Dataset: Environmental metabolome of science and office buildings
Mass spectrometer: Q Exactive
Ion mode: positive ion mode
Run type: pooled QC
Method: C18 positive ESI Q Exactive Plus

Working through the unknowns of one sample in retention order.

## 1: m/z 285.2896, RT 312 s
285.2896:78[C17H37N2O+ (precursor)] 241.2352:10 240.2318:100[C15H30NO+] 150.0912:19 137.0595:52 120.0806:12
-> [M+H]+ of C17H36N2O; probably N-[3-(Dimethylamino)propyl]dodecanamide, CCCCCCCCCCCC(=O)NCCCN(C)C or a near isomer. Confidence 0.76.
Possible structures for C17H36N2O [M+H]+ (probability): N-[3-(Dimethylamino)propyl]dodecanamide, CCCCCCCCCCCC(=O)NCCCN(C)C, p=0.76 | none of these, p=0.24

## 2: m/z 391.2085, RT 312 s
391.2078:100[C20H32NaO6+ (precursor)] 167.0336:12[C8H7O4+] 150.0266:4 149.0231:87[C8H5O3+] 71.0855:13[C5H11+] 57.0701:10[C4H9+]
-> C20H32NaO6+; most likely C20H32O6 as [M+Na]+. No structure assigned. A better scan would help confirm this. Confidence 0.91.

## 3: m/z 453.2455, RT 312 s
453.2455:100[C22H38NaO8+ (precursor)] 227.1275:40[C12H19O4+] 209.1149:16[C10H18NaO3+] 163.1115:21[C11H15O+] 135.1166:13[C10H15+] 125.0959:14[C8H13O+] 107.0854:10[C8H11+] 97.1011:10[C7H13+] 87.0440:14[C4H7O2+] 59.0493:10[C3H7O+]
-> Best ion formula, uncertain: C22H38NaO8+. This ion alone may not settle the call. Confidence 0.84.

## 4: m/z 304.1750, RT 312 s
242.2382:17 241.2351:5 113.0595:100[C6H9O2+] 101.0596:11[C5H9O2+]
-> Tentatively C=C(C)C(=O)OCCOCCOCCOC(=O)C(=C)C (C14H22O6, [M+NH4]+). Confidence 0.60.
Possible structures for C14H22O6 [M+NH4]+ (probability): C=C(C)C(=O)OCCOCCOCCOC(=O)C(=C)C, p=0.60 | 9,10-dihydro-(6R,11R,12R,14R)-colletodiol, CC1CC(O)C(O)CCC(=O)OC(C)CC=CC(=O)O1, p=0.03 | 8-[2-(2-methylprop-2-enoyloxy)ethoxy]-8-oxooctanoic acid, C=C(C)C(=O)OCCOC(=O)CCCCCCC(=O)O, p=0.03 | none of these, p=0.34

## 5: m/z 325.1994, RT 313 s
325.1988:100[C18H29O5+ (precursor)] 307.1898:31[C18H27O4+] 289.1791:26[C18H25O3+] 251.1022:45 207.0758:53 175.0502:41 109.1011:27[C8H13+] 107.0852:26[C8H11+] 95.0853:33[C7H11+] 81.0698:32[C6H9+]
-> C18H29O5+; most likely C18H28O5 as [M+H]+. No structure assigned. A better scan would help confirm this. Confidence 0.81.
Possible structures for C18H28O5 [M+H]+ (probability): Hymeglusin, CC(=CC(=O)O)C=C(C)CC(C)CCCCC1OC(=O)C1CO, p=0.23 | none of these, p=0.77

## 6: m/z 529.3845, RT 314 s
482.3835:35 342.2635:33[C19H36NO4+] 140.1432:88[C9H18N+] 125.0960:7[C8H13O+] 123.1166:39[C9H15+] 84.0807:7[C5H10N+] 83.0854:29[C6H11+] 81.0697:12[C6H9+] 59.0494:7[C3H7O+] 58.0653:100[C3H8N+]
-> C28H53N2O7+; most likely C28H52N2O7 as [M+H]+. No structure assigned. Confidence 0.85.

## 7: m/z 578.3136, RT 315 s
505.3342:19 415.2319:28[C21H35O8+] 397.2215:27[C21H33O7+] 373.1855:25[C18H29O8+] 245.1379:15[C12H21O5+] 227.1274:100[C12H19O4+] 213.1116:16[C11H17O4+] 189.1119:37[C9H17O4+] 125.0959:29[C8H13O+] 97.1010:13[C7H13+]
-> Best ion formula, uncertain: C27H48NO12+.

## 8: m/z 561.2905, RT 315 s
415.2321:24[C21H35O8+] 397.2213:33[C21H33O7+] 373.1851:24[C18H29O8+] 245.1378:19[C12H21O5+] 227.1275:100[C12H19O4+] 189.1120:43[C9H17O4+] 185.0809:13[C9H13O4+] 125.0959:41[C8H13O+] 97.1011:19[C7H13+] 59.0494:11[C3H7O+]
-> Best ion formula, uncertain: C27H45O12+.
